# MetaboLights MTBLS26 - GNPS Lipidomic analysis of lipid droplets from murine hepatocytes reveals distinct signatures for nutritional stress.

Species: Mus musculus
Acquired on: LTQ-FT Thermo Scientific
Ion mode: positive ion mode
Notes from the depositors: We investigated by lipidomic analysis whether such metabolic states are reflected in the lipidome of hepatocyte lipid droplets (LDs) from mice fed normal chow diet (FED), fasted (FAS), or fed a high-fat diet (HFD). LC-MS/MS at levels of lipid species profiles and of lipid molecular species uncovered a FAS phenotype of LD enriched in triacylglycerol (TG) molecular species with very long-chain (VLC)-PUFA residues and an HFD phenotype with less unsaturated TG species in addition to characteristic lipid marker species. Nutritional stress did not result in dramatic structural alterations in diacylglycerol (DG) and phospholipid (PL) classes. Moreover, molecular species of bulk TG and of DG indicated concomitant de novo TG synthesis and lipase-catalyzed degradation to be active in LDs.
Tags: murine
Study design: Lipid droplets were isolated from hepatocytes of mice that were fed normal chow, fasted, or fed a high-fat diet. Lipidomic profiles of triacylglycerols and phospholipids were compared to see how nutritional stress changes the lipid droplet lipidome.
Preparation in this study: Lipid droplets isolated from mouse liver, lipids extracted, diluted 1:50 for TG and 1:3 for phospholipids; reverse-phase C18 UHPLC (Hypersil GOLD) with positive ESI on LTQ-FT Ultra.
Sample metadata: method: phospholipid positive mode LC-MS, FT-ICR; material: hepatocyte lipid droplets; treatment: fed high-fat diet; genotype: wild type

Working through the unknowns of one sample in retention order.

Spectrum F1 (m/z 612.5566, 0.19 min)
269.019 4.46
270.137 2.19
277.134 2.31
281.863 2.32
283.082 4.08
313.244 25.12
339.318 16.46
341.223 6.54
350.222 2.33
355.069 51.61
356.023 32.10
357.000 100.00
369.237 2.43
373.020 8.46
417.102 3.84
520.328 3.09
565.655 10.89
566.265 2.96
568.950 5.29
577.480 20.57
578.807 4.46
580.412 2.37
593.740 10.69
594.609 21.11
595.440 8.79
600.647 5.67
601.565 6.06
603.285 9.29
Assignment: Best ion formula, uncertain: C37H74NO5+. This scan alone may not settle the call. Some main peaks are unassigned, so the spectrum may be mixed.

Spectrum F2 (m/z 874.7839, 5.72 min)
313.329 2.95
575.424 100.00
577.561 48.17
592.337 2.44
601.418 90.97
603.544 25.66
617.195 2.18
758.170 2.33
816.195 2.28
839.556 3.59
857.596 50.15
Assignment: Best ion formula, uncertain: C55H104NO6+. This scan alone may not settle the call. Some main peaks are unassigned, so the spectrum may be mixed.

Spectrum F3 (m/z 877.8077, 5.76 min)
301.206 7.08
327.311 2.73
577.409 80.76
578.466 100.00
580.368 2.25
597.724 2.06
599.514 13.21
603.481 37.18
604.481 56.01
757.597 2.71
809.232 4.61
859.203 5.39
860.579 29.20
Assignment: Best ion formula, uncertain: C55H106NO6+. The selected precursor is its M+1 isotope peak.

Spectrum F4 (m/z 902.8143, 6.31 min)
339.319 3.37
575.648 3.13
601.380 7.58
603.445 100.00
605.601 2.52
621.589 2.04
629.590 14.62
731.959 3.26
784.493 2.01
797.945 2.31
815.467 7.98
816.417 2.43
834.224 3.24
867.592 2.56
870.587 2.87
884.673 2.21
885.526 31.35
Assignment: Best ion formula, uncertain: C57H108NO6+. Some main peaks are unassigned, so the spectrum may be mixed.

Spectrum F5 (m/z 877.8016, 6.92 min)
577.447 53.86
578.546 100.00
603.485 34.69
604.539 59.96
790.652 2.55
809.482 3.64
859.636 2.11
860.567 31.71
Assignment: Best ion formula, uncertain: C55H106NO6+. The selected precursor is its M+1 isotope peak. Estimated probability 0.68.

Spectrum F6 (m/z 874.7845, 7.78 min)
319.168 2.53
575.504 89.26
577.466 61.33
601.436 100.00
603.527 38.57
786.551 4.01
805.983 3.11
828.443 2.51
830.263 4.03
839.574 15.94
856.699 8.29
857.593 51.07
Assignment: Composition C55H104NO6+; not identified further. Class: Glycerolipids. Estimated probability 0.95.

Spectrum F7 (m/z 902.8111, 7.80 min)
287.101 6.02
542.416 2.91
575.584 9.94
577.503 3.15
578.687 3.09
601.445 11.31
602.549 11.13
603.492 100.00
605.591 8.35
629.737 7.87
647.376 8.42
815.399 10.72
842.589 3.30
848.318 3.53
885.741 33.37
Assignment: Best ion formula, uncertain: C57H108NO6+. Some main peaks are unassigned, so the spectrum may be mixed.

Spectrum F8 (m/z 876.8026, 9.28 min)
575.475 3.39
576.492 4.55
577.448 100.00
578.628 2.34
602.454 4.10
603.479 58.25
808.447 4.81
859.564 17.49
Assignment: Best ion formula, uncertain: C55H106NO6+. This scan alone may not settle the call. Some main peaks are unassigned, so the spectrum may be mixed.

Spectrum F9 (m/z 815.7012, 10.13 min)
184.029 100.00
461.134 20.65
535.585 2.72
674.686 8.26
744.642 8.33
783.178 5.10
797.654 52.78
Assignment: Ion C47H96N2O6P+, likely [M+H]+ of C47H95N2O6P; structure open. Estimated probability 0.74.

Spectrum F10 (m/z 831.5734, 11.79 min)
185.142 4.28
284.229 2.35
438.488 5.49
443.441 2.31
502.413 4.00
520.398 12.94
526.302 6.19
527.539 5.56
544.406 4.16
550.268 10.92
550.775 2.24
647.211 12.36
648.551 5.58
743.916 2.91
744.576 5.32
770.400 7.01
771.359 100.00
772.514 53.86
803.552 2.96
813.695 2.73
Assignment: Best ion formula, uncertain: C48H81NO8P+. The selected precursor is its M+1 isotope peak.

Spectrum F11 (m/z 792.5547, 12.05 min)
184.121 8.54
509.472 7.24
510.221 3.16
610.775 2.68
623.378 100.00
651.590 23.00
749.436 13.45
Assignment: Best ion formula, uncertain: C45H79NO8P+. Another ion of the same compound would help confirm this. Some main peaks are unassigned, so the spectrum may be mixed.

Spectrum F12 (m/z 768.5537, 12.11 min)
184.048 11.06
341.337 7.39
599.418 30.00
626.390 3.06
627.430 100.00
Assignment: Best ion formula, uncertain: C43H79NO8P+. This scan alone may not settle the call. Estimated probability 0.73.

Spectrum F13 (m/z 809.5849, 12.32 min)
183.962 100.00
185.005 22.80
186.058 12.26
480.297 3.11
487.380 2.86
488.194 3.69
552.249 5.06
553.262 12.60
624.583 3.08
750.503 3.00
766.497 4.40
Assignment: Best ion formula, uncertain: C45H82N2O8P+. This scan alone may not settle the call. Some main peaks are unassigned, so the spectrum may be mixed.

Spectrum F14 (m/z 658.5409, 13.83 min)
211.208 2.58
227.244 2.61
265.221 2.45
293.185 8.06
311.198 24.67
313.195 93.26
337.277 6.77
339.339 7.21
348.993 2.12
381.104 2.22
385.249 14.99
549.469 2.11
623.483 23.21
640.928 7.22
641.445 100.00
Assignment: Best ion formula, uncertain: C39H73NNaO5+. Another ion of the same compound would help confirm this.

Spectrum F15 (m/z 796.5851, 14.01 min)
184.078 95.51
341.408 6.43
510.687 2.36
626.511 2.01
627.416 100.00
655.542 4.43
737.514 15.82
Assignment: Losses from the precursor: C3H9N to 737.514. Composition C45H83NO8P+; not identified further. Some main peaks are unassigned, so the spectrum may be mixed.

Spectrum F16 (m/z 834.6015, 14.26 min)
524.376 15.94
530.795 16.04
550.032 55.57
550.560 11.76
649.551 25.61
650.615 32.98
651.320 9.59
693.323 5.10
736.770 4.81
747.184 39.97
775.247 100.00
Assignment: Best ion formula, uncertain: C48H85NO8P+. Some main peaks are unassigned, so the spectrum may be mixed.

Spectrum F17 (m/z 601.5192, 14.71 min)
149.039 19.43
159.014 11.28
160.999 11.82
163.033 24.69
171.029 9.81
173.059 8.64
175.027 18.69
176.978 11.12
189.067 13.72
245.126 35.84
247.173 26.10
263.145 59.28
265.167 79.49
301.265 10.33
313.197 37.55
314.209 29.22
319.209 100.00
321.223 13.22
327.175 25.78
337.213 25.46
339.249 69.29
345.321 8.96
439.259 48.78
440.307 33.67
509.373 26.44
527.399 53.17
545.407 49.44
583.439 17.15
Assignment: Best ion formula, uncertain: C39H69O4+. Some main peaks are unassigned, so the spectrum may be mixed.

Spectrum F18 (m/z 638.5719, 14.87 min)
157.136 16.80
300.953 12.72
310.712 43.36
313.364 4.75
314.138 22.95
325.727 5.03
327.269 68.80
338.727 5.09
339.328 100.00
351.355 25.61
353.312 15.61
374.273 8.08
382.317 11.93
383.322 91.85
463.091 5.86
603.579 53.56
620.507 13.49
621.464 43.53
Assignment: Best ion formula, uncertain: C39H76NO5+. This scan alone may not settle the call. Some main peaks are unassigned, so the spectrum may be mixed.

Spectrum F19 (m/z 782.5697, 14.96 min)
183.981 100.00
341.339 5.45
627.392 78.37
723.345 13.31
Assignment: A weak lead: PC 36:4, C44H80NO8P, [M+H]+. Estimated probability 0.69.
